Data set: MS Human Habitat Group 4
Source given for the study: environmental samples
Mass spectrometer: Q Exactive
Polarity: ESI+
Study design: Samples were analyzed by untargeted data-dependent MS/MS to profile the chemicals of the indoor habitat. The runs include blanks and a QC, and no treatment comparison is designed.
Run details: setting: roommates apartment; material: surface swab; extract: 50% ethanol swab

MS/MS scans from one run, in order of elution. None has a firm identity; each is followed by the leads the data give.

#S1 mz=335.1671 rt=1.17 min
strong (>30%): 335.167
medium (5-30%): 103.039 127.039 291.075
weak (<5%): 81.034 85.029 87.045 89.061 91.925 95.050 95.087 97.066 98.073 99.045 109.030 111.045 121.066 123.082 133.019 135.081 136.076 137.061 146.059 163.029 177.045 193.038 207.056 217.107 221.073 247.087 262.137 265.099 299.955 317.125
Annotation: Ion formula C13H28NaO8+; adduct and structure open. This ion alone may not settle the call.

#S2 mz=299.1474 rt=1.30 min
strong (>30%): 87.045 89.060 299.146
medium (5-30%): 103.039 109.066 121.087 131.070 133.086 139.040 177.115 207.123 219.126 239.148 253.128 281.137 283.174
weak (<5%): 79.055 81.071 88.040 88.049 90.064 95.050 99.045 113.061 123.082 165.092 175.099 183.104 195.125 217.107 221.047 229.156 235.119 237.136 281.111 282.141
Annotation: Mass differences fit H2O to 281.137. Small ions: 103.039 C4H7O3+, 99.045 C5H7O2+, 89.060 C4H9O2+, 87.045 C4H7O2+. Possible markers: 89.060 (polyethylene glycol unit).

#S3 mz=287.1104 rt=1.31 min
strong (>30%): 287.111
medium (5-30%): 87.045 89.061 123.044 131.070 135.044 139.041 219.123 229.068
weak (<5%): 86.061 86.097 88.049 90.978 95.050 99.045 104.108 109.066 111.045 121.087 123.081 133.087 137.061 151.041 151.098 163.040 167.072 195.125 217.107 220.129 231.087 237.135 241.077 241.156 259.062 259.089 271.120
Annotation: Small ions: 123.081 C8H11O+, 111.045 C6H7O2+, 87.045 C4H7O2+.

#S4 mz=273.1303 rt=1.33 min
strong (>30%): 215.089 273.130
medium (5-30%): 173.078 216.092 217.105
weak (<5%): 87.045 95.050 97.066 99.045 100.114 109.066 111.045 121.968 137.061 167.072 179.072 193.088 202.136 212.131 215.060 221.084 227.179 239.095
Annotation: Candidate ion formulas, none certain: C17H21OS+ (31% of fragment height).

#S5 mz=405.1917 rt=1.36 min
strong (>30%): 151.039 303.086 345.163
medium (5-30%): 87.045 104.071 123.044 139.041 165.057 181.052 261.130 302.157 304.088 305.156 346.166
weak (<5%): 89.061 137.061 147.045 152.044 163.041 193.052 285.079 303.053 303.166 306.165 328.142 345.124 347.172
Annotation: Small ions: 123.044 C7H7O2+, 104.071 C4H10NO2+, 87.045 C4H7O2+.

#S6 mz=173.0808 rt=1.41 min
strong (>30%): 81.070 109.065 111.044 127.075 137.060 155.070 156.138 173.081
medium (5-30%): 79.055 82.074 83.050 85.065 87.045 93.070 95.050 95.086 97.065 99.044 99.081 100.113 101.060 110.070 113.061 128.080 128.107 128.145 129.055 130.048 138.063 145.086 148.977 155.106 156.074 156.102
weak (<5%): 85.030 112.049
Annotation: Ion C8H13O4+, likely [M+H]+ of C8H12O4; structure open.
Peaks:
  173.081 C8H13O4+ (precursor)
  155.070 C8H11O3+
  145.086 C7H13O3+
  137.060 C8H9O2+
  129.055 C6H9O3+
  127.075 C7H11O2+
  111.044 C6H7O2+
  109.065 C7H9O+
  101.060 C5H9O2+
  99.081 C6H11O+
  99.044 C5H7O2+
  97.065 C6H9O+
  95.086 C7H11+
  93.070 C7H9+
  87.045 C4H7O2+
  85.065 C5H9O+
  83.050 C5H7O+
  81.070 C6H9+
  79.055 C6H7+

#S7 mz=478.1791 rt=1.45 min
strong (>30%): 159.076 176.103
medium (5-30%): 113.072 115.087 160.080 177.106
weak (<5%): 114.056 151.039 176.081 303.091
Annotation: Small ions: 159.076 C6H11N2O3+, 115.087 C5H11N2O+. Candidate ion formulas, none certain: C26H28N3O4S+ (83% of fragment height).

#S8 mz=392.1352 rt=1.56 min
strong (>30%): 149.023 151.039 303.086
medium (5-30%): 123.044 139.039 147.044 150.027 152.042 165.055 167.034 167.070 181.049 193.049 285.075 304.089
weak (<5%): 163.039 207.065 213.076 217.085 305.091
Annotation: Ion C19H22NO8+, likely [M+NH4]+ of C19H18O8; structure open.
Peaks:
  303.086 C16H15O6+
  285.075 C16H13O5+
  193.049 C10H9O4+
  181.049 C9H9O4+
  167.070 C9H11O3+
  167.034 C8H7O4+
  165.055 C9H9O3+
  151.039 C8H7O3+
  149.023 C8H5O3+
  147.044 C9H7O2+
  139.039 C7H7O3+
  123.044 C7H7O2+

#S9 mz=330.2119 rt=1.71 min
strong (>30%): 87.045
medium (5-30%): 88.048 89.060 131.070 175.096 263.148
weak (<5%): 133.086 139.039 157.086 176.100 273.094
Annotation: Tentative composition C13H32NO8+. This ion alone may not settle the call.
Peaks:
  263.148 C12H23O6+
  175.096 C8H15O4+
  139.039 C7H7O3+
  131.070 C6H11O3+
  89.060 C4H9O2+
  87.045 C4H7O2+

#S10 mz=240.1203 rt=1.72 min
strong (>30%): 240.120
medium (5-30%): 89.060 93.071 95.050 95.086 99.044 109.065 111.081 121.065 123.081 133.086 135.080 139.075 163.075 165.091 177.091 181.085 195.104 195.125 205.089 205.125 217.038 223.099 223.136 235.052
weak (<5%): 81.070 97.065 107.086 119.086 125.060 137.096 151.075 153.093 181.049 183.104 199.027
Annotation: Tentative composition C10H19NNaO4+. This ion alone may not settle the call.
Peaks:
  240.120 C10H19NNaO4+ (precursor)
  165.091 C10H13O2+
  163.075 C10H11O2+
  151.075 C9H11O2+
  139.075 C8H11O2+
  137.096 C9H13O+
  135.080 C9H11O+
  125.060 C7H9O2+
  123.081 C8H11O+
  121.065 C8H9O+
  119.086 C9H11+
  111.081 C7H11O+
  109.065 C7H9O+
  107.086 C8H11+
  99.044 C5H7O2+
  97.065 C6H9O+
  95.086 C7H11+
  95.050 C6H7O+
  89.060 C4H9O2+
  81.070 C6H9+

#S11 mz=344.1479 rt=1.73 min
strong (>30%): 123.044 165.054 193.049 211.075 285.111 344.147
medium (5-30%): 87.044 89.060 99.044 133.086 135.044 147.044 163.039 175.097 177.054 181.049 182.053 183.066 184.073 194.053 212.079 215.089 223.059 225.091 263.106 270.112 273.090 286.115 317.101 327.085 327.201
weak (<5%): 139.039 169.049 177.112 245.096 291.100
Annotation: Reads as calcium adduct ion (CaC13H26N3O5+).

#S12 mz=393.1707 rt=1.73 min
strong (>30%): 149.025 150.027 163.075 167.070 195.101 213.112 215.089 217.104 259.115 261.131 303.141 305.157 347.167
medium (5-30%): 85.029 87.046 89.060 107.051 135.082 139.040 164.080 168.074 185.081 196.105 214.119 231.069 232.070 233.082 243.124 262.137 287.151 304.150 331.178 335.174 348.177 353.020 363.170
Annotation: Mass differences fit CH2O2 to 347.167, C5H8O4 to 261.131. Small ions: 89.060 C4H9O2+, 85.029 C4H5O2+. Possible markers: 89.060 (polyethylene glycol unit).

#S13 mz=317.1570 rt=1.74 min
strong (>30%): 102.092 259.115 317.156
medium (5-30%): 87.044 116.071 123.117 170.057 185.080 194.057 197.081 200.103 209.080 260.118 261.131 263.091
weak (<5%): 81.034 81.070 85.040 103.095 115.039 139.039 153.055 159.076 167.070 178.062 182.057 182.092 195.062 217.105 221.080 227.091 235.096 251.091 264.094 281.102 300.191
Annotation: Tentative composition C13H26NaO7+. This ion alone may not settle the call.
Peaks:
  317.156 C13H26NaO7+ (precursor)
  261.131 C10H22NaO6+
  259.115 C10H20NaO6+
  197.081 C10H13O4+
  167.070 C9H11O3+
  123.117 C9H15+
  87.044 C4H7O2+

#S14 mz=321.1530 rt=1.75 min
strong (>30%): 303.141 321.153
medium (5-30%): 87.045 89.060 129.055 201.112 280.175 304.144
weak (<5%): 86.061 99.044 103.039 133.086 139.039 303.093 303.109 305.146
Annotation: Small ions: 89.060 C4H9O2+, 87.045 C4H7O2+.

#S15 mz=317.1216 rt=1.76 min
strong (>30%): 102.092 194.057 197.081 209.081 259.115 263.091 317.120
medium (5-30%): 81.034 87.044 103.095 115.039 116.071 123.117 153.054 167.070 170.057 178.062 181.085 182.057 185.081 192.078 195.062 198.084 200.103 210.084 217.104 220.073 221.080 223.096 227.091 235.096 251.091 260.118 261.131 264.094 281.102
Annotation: Mass differences fit 2 H2O to 281.102, 3 H2O to 263.091, C5H8O4 to 185.081. Small ions: 123.117 C9H15+, 116.071 C5H10NO2+, 115.039 C5H7O3+, 102.092 C5H12NO+, 87.044 C4H7O2+, 81.034 C5H5O+.

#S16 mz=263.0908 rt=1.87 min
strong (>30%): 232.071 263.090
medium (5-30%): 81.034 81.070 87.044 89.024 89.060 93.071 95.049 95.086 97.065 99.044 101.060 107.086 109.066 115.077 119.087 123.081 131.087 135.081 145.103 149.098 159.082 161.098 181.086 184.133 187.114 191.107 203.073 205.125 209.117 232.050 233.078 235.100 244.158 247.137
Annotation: Tentative composition C14H15O5+. This ion alone may not settle the call.
